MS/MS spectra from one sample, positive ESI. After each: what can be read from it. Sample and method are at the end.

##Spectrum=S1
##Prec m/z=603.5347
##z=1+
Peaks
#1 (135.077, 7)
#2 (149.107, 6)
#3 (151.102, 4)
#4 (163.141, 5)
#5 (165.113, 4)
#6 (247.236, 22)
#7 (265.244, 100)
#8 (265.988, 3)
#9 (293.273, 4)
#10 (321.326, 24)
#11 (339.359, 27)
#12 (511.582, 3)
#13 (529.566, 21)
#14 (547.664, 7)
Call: Tentative composition C39H71O4+. Some main peaks are unassigned, so the spectrum may be mixed. It comes off at 23.6 min.

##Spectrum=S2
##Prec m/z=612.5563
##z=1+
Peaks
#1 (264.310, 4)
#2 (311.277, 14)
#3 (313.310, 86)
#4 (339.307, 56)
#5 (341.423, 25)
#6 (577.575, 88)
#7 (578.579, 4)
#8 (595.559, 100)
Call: Composition C37H74NO5+; not identified further. This scan alone may not settle the call. It comes off at 23.7 min.

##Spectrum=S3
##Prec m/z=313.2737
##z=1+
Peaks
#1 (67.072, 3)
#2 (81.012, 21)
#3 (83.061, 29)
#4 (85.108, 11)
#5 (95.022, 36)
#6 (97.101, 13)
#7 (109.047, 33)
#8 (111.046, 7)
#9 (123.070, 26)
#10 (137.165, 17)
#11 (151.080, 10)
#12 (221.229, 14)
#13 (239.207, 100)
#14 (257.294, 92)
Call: Composition C19H37O3+; not identified further. This scan alone may not settle the call. Some main peaks are unassigned, so the spectrum may be mixed. It comes off at 23.7 min.

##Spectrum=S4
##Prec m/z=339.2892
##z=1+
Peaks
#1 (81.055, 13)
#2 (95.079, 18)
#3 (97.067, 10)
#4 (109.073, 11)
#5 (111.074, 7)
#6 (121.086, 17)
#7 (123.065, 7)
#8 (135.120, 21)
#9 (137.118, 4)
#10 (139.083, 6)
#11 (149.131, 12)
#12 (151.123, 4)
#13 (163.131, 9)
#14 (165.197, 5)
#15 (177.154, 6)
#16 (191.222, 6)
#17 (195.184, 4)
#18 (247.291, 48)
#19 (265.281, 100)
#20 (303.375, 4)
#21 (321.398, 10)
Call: Composition C21H39O3+; not identified further. This scan alone may not settle the call. Some main peaks are unassigned, so the spectrum may be mixed. It comes off at 23.6 min.

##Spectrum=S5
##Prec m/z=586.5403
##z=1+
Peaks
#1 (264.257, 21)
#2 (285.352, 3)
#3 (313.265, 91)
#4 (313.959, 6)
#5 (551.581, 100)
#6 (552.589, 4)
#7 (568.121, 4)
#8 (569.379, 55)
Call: Tentative composition C35H72NO5+. This scan alone may not settle the call. Some main peaks are unassigned, so the spectrum may be mixed. It comes off at 23.5 min.

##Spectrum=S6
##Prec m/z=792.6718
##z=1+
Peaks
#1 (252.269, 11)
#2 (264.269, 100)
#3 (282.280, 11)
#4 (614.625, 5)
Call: Probably HexCer 42:2;O2, C48H91NO8, as [M+H-H2O]+. Confidence 0.82. It comes off at 23.8 min.
Peak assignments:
252.269 C17H34N+
264.269 C18H34N+
282.280 C18H36NO+
614.625 C42H80NO+ (C6H10O6 lost)

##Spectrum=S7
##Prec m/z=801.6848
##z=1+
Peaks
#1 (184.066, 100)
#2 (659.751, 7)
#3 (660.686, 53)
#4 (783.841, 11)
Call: Tentative composition C46H94N2O6P+. Confidence 0.56. It comes off at 23.8 min.

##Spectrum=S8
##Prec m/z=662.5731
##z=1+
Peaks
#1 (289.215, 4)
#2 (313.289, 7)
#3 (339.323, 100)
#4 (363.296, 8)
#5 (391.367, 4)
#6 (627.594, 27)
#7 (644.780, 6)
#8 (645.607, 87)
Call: Tentative composition C41H76NO5+. This scan alone may not settle the call. Some main peaks are unassigned, so the spectrum may be mixed. It comes off at 23.4 min.

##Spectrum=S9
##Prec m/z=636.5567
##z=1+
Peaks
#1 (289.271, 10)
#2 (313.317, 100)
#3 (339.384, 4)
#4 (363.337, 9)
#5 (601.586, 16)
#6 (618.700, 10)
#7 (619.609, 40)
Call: Composition C39H74NO5+; not identified further. This scan alone may not settle the call. Some main peaks are unassigned, so the spectrum may be mixed. It comes off at 23.3 min.

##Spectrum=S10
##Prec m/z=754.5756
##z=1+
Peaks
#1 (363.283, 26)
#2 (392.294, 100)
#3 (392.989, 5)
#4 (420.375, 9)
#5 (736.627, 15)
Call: Tentative composition C43H81NO7P+. Class: Glycerophospholipids. Confidence 0.87. It comes off at 23.1 min.

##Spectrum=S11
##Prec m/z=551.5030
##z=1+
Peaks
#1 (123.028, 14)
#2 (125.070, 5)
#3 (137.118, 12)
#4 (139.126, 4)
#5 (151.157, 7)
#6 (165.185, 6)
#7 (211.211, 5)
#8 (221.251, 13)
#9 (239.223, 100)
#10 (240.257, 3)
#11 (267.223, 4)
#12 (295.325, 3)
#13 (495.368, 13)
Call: Composition C35H67O4+; not identified further. This scan alone may not settle the call. Some main peaks are unassigned, so the spectrum may be mixed. It comes off at 23.6 min.

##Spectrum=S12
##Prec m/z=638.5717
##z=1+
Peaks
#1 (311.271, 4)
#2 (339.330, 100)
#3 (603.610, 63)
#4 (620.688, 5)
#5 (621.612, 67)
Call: Tentative composition C39H76NO5+. This scan alone may not settle the call. Some main peaks are unassigned, so the spectrum may be mixed. It comes off at 23.6 min.

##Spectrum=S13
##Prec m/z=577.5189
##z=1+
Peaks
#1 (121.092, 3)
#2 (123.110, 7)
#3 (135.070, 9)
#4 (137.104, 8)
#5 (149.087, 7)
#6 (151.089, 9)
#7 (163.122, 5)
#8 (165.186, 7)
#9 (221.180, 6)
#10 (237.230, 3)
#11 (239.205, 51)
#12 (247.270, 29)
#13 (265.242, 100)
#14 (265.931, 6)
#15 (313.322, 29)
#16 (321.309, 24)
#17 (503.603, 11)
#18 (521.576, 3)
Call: Composition C37H69O4+; not identified further. This scan alone may not settle the call. Some main peaks are unassigned, so the spectrum may be mixed. It comes off at 23.5 min.

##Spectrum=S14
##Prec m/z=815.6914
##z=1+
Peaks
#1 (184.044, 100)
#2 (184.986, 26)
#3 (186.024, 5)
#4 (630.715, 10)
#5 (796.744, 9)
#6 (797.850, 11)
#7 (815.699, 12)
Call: Probably SM 42:2;O2, C47H93N2O6P, as [M+H]+. The selected precursor is its M+2 isotope peak. Confidence 0.74. It comes off at 23.3 min.

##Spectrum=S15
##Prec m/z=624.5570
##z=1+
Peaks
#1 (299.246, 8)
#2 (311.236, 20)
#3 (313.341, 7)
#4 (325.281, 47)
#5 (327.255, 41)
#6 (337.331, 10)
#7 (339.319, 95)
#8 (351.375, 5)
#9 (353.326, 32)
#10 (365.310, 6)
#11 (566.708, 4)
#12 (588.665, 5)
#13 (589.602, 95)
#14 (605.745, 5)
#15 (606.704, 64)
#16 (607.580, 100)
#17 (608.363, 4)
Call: Tentative composition C38H74NO5+. Some main peaks are unassigned, so the spectrum may be mixed. It comes off at 23.2 min.

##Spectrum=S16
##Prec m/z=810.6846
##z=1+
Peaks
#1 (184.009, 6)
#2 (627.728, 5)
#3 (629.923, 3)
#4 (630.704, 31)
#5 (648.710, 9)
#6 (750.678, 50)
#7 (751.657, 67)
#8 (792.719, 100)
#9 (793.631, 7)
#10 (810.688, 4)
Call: Tentative composition C48H92NO8+. This scan alone may not settle the call. Some main peaks are unassigned, so the spectrum may be mixed. It comes off at 23.8 min.

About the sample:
Organism: Homo sapiens
Instrument: LTQ Orbitrap Velos
Study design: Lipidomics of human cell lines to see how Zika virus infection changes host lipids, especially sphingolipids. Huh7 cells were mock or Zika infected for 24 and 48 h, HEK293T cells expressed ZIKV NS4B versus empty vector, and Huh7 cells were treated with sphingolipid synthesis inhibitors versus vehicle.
Method: positive ion mode lipidomics, LC-MS/MS
Strain: Huh7 cell line
Time: 72 h
Treatment: vehicle (DMSO)
Material: cultured cells (lipid extract)
Project: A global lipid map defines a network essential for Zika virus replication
Keywords: lipidomics, Zika virus
Accession: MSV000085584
